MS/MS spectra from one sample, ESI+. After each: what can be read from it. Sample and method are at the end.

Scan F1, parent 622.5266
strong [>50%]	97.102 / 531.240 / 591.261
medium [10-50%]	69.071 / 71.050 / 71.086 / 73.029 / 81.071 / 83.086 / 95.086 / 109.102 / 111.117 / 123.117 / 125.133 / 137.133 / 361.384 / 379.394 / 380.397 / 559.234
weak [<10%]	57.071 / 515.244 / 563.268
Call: C34H72NO8+; most likely C34H68O8 as [M+NH4]+. No structure assigned. Observed at 1340 s.
Peaks:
137.133 C10H17+
125.133 C9H17+
123.117 C9H15+
111.117 C8H15+
109.102 C8H13+
97.102 C7H13+
95.086 C7H11+
83.086 C6H11+
81.071 C6H9+
73.029 C3H5O2+
71.086 C5H11+
71.050 C4H7O+
69.071 C5H9+
57.071 C4H9+

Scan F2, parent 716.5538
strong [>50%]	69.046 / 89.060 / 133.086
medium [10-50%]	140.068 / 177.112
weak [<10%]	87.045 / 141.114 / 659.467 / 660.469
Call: [M+NH4]+ of C36H74O12; a weak lead is CCCCCCCCCCCCCCOCCOCCOCCOCCOCCOCCOCCOCCOCCOCCOCCO or something close to it. Likely class: Organooxygen compounds. Observed at 1349 s.
Peaks:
177.112 C8H17O4+
133.086 C6H13O3+
89.060 C4H9O2+
87.045 C4H7O2+
Possible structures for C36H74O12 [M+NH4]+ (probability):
CCCCCCCCCCCCCCOCCOCCOCCOCCOCCOCCOCCOCCOCCOCCOCCO: 0.19
something else: 0.81

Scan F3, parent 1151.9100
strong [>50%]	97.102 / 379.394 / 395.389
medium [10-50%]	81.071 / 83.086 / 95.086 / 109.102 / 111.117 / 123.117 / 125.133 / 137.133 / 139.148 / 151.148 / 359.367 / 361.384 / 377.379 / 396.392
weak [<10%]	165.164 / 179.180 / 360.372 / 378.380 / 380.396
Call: Low-mass fragments fit 165.164 C12H21+, 151.148 C11H19+, 139.148 C10H19+, 137.133 C10H17+, 125.133 C9H17+, 123.117 C9H15+, 111.117 C8H15+, 109.102 C8H13+, 97.102 C7H13+, 95.086 C7H11+, 83.086 C6H11+, 81.071 C6H9+. No confident formula. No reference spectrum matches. Observed at 1351 s.

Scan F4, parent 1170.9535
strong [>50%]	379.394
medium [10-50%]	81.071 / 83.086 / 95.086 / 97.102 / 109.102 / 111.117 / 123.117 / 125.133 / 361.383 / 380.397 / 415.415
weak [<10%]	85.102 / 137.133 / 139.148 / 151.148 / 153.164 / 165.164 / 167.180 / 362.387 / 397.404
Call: [2M+NH4]+ of C32H64O8; probably CC(O)CCCCCCCCCCCCCCCCCCCCCC(O)CCOC1OC(CO)C(O)C(O)C1O or a near isomer. Likely class: Fatty Acyls. This ion alone may not settle the call. Observed at 1352 s.
Peaks:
415.415 C26H55O3+
397.404 C26H53O2+
379.394 C26H51O+
361.383 C26H49+
153.164 C11H21+
151.148 C11H19+
139.148 C10H19+
137.133 C10H17+
125.133 C9H17+
123.117 C9H15+
111.117 C8H15+
109.102 C8H13+
97.102 C7H13+
95.086 C7H11+
85.102 C6H13+
83.086 C6H11+
81.071 C6H9+

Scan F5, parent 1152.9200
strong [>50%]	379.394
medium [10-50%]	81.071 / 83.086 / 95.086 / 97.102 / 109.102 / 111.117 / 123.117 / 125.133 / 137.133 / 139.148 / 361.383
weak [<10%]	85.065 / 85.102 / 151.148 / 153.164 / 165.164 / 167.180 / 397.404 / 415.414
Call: Low-mass fragments fit 153.164 C11H21+, 151.148 C11H19+, 139.148 C10H19+, 137.133 C10H17+, 125.133 C9H17+, 123.117 C9H15+, 111.117 C8H15+, 109.102 C8H13+, 97.102 C7H13+, 95.086 C7H11+, 85.102 C6H13+, 83.086 C6H11+, 81.071 C6H9+. No confident formula. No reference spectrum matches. Observed at 1353 s.

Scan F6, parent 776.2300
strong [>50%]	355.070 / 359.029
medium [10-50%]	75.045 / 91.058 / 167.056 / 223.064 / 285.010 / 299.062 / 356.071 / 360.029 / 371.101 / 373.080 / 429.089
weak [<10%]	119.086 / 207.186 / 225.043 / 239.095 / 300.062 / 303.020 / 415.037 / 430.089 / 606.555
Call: Reads as siloxane background ion. Observed at 1354 s.

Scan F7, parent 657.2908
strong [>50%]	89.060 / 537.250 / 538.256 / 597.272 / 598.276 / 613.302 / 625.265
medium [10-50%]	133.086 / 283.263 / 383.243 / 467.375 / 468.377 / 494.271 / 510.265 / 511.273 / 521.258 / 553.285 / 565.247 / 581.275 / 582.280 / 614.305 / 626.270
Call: Precursor loses CH4O to 625.265, CO2 to 613.302, C2H4O2 to 597.272. Low-mass fragments fit 89.060 C4H9O2+. No confident formula. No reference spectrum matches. Observed at 1357 s.

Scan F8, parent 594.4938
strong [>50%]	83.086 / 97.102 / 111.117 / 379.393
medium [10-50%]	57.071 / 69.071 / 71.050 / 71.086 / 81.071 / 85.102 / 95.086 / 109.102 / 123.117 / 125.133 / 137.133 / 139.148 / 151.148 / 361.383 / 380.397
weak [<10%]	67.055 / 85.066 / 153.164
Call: Ion formula probably C32H68NO8+. This ion alone may not settle the call. Observed at 1358 s.
Peaks:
153.164 C11H21+
151.148 C11H19+
139.148 C10H19+
137.133 C10H17+
125.133 C9H17+
123.117 C9H15+
111.117 C8H15+
109.102 C8H13+
97.102 C7H13+
95.086 C7H11+
85.102 C6H13+
85.066 C5H9O+
83.086 C6H11+
81.071 C6H9+
71.086 C5H11+
71.050 C4H7O+
69.071 C5H9+
67.055 C5H7+
57.071 C4H9+

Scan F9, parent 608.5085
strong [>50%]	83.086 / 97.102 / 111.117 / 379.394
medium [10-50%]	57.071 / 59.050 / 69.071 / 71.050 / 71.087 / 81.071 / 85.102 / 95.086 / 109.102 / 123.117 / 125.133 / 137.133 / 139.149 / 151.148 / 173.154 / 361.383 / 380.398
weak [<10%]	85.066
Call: Low-mass fragments fit 151.148 C11H19+, 139.149 C10H19+, 137.133 C10H17+, 125.133 C9H17+, 123.117 C9H15+, 111.117 C8H15+, 109.102 C8H13+, 97.102 C7H13+, 95.086 C7H11+, 85.102 C6H13+, 83.086 C6H11+, 81.071 C6H9+, 71.087 C5H11+, 71.050 C4H7O+, 69.071 C5H9+, 59.050 C3H7O+, 57.071 C4H9+. No confident formula. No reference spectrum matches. Observed at 1359 s.

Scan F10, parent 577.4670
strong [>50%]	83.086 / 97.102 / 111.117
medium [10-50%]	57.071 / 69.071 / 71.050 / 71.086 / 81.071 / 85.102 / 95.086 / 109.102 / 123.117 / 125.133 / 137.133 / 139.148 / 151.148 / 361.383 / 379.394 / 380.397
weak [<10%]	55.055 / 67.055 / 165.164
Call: [M+H]+ of C32H64O8; probably CC(O)CCCCCCCCCCCCCCCCCCCCCC(O)CCOC1OC(CO)C(O)C(O)C1O or a near isomer. Likely class: Fatty Acyls. Observed at 1360 s.
Peaks:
379.394 C26H51O+
165.164 C12H21+
151.148 C11H19+
139.148 C10H19+
137.133 C10H17+
125.133 C9H17+
123.117 C9H15+
111.117 C8H15+
109.102 C8H13+
97.102 C7H13+
95.086 C7H11+
85.102 C6H13+
83.086 C6H11+
81.071 C6H9+
71.086 C5H11+
71.050 C4H7O+
69.071 C5H9+
67.055 C5H7+
57.071 C4H9+
55.055 C4H7+
Possible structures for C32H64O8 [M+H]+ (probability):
CC(O)CCCCCCCCCCCCCCCCCCCCCC(O)CCOC1OC(CO)C(O)C(O)C1O: 0.39
something else: 0.61

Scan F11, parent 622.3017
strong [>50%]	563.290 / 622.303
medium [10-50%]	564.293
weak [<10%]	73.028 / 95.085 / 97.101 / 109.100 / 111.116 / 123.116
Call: Low-mass fragments fit 97.101 C7H13+, 73.028 C3H5O2+. No confident formula. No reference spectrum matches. Observed at 1362 s.

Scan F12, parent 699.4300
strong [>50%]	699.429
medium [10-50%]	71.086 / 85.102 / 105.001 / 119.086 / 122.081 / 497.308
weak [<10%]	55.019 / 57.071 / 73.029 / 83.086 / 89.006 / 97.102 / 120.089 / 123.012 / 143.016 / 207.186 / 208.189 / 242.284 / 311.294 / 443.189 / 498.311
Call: Low-mass fragments fit 122.081 C4H12NO3+, 119.086 C9H11+, 97.102 C7H13+, 85.102 C6H13+, 83.086 C6H11+, 73.029 C3H5O2+, 71.086 C5H11+, 57.071 C4H9+, 55.019 C3H3O+. No confident formula. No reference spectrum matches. Observed at 1364 s.

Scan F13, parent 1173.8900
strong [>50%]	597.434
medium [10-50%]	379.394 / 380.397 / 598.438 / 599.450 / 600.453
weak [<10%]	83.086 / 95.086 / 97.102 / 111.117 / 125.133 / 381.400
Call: Low-mass fragments fit 111.117 C8H15+, 97.102 C7H13+. No confident formula. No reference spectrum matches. Observed at 1364 s.

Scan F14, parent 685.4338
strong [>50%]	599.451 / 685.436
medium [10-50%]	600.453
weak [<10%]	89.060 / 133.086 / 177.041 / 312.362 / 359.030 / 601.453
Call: Composition C42H63NaO4P+; not identified further. This ion alone may not settle the call. Observed at 1365 s.

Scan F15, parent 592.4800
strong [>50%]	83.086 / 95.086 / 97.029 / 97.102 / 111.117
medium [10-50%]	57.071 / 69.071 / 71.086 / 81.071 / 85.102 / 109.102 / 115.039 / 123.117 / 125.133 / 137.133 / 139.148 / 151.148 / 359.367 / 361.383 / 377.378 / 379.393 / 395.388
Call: Low-mass fragments fit 151.148 C11H19+, 139.148 C10H19+, 137.133 C10H17+, 125.133 C9H17+, 123.117 C9H15+, 115.039 C5H7O3+, 111.117 C8H15+, 109.102 C8H13+, 97.102 C7H13+, 95.086 C7H11+, 85.102 C6H13+, 83.086 C6H11+, 81.071 C6H9+, 71.086 C5H11+, 69.071 C5H9+, 57.071 C4H9+. No confident formula. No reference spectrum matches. Observed at 1370 s.

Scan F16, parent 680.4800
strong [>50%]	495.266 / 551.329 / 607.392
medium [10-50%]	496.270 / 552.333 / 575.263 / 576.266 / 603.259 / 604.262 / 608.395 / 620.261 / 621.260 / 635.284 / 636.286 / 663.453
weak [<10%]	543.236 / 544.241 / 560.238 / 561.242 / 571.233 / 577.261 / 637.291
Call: [M+NH4]+ of C42H63O4P; a weak lead is Tris(2,4-di-tert-butylphenyl)phosphate, CC(C)(C)c1ccc(OP(=O)(Oc2ccc(C(C)(C)C)cc2C(C)(C)C)Oc2ccc(C(C)(C)C)cc2C(C)(C)C)c(C(C)(C)C)c1 or something close to it. Observed at 1370 s.

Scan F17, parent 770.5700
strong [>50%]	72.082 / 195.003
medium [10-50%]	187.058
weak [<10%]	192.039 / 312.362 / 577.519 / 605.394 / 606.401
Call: C43H81NO8P+; most likely C43H80NO8P as [M+H]+. No structure assigned. Likely class: Glycerophospholipids. Observed at 1372 s.
Peaks:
72.082 C4H10N+
Possible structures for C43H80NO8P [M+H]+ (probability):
PE-NMe2(18:1(9Z)/18:2(9Z,12Z)), CCCCCC=CCC=CCCCCCCCC(=O)OC(COC(=O)CCCCCCCC=CCCCCCCCC)COP(=O)(O)OCCN(C)C: 0.18
PE-NMe2(18:0/18:3(6Z,9Z,12Z)), CCCCCC=CCC=CCC=CCCCCC(=O)OC(COC(=O)CCCCCCCCCCCCCCCCC)COP(=O)(O)OCCN(C)C: 0.13
PE-NMe2(18:2(9Z,12Z)/18:1(9Z)), CCCCCC=CCC=CCCCCCCCC(=O)OCC(COP(=O)(O)OCCN(C)C)OC(=O)CCCCCCCC=CCCCCCCCC: 0.10
something else: 0.59

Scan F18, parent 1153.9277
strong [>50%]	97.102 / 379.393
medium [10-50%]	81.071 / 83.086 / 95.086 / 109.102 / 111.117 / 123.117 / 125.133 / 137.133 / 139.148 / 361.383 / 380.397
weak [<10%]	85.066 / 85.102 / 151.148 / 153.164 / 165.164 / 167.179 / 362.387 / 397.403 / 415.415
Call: Ion formula probably C64H129O16+. Observed at 1373 s.
Peaks:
415.415 C26H55O3+
379.393 C26H51O+
361.383 C26H49+
167.179 C12H23+
165.164 C12H21+
153.164 C11H21+
151.148 C11H19+
139.148 C10H19+
137.133 C10H17+
125.133 C9H17+
123.117 C9H15+
111.117 C8H15+
109.102 C8H13+
97.102 C7H13+
95.086 C7H11+
85.102 C6H13+
85.066 C5H9O+
83.086 C6H11+
81.071 C6H9+
Possible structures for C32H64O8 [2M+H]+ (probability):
CC(O)CCCCCCCCCCCCCCCCCCCCCC(O)CCOC1OC(CO)C(O)C(O)C1O: 0.30
something else: 0.70

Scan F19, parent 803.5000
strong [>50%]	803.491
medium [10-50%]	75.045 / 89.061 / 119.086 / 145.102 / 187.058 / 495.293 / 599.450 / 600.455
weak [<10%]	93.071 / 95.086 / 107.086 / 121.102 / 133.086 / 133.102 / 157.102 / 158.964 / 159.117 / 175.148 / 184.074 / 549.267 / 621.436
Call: Low-mass fragments fit 159.117 C12H15+, 157.102 C12H13+, 145.102 C11H13+, 133.102 C10H13+, 121.102 C9H13+, 119.086 C9H11+, 107.086 C8H11+, 95.086 C7H11+, 93.071 C7H9+, 89.061 C4H9O2+, 75.045 C3H7O2+. No confident formula. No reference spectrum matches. Observed at 1377 s.

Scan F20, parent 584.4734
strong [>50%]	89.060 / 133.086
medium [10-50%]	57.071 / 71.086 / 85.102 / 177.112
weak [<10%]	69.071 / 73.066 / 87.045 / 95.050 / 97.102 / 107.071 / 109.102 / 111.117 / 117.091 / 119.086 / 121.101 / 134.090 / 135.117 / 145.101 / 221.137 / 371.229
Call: [M+NH4]+ of C30H62O9; a weak lead is CCCCCCCCCCCCCCOCCOCCOCCOCCOCCOCCOCCOCCO or something close to it. Likely class: Organooxygen compounds. Observed at 1379 s.
Peaks:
371.229 C16H35O9+
177.112 C8H17O4+
145.101 C11H13+
133.086 C6H13O3+
119.086 C9H11+
117.091 C6H13O2+
109.102 C8H13+
107.071 C4H11O3+
97.102 C7H13+
95.050 C6H7O+
89.060 C4H9O2+
85.102 C6H13+
73.066 C4H9O+
71.086 C5H11+
57.071 C4H9+
Possible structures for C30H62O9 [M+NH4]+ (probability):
CCCCCCCCCCCCCCOCCOCCOCCOCCOCCOCCOCCOCCO: 0.33
something else: 0.67

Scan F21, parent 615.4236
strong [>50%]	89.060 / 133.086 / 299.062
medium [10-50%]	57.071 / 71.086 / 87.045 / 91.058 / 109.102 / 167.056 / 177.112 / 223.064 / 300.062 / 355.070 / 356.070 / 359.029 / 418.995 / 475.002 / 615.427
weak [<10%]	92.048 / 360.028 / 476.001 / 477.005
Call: [M+K]+ of C32H64O8; a weak lead is CC(O)CCCCCCCCCCCCCCCCCCCCCC(O)CCOC1OC(CO)C(O)C(O)C1O or something close to it. This ion alone may not settle the call. Observed at 1383 s.
Peaks:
615.427 C32H64KO8+ precursor
167.056 C5H11O6+
109.102 C8H13+
87.045 C4H7O2+
71.086 C5H11+
57.071 C4H9+

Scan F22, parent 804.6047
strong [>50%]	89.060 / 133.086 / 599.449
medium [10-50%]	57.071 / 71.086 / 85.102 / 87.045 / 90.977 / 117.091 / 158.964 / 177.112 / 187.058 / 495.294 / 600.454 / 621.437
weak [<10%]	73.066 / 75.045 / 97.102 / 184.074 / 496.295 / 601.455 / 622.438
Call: C40H86NO14+; most likely C40H82O14 as [M+NH4]+. No structure assigned. Observed at 1386 s.
Peaks:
177.112 C8H17O4+
133.086 C6H13O3+
117.091 C6H13O2+
97.102 C7H13+
89.060 C4H9O2+
87.045 C4H7O2+
85.102 C6H13+
75.045 C3H7O2+
73.066 C4H9O+
71.086 C5H11+
57.071 C4H9+
Possible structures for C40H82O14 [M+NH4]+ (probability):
CCCCCCCCCCCCCCOCCOCCOCCOCCOCCOCCOCCOCCOCCOCCOCCOCCOCCO: 0.44
something else: 0.56

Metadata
Source: Nostoc punctiforme
Instrument: Q Exactive
Preparation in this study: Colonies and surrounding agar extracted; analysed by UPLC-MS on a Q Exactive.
Sample metadata: extract: colony and surrounding agar; strain: ATCC 29133 (PCC 73102); genotype: pks2 knockout
Title: Nostoc punctiforme ATCC 29133
Repository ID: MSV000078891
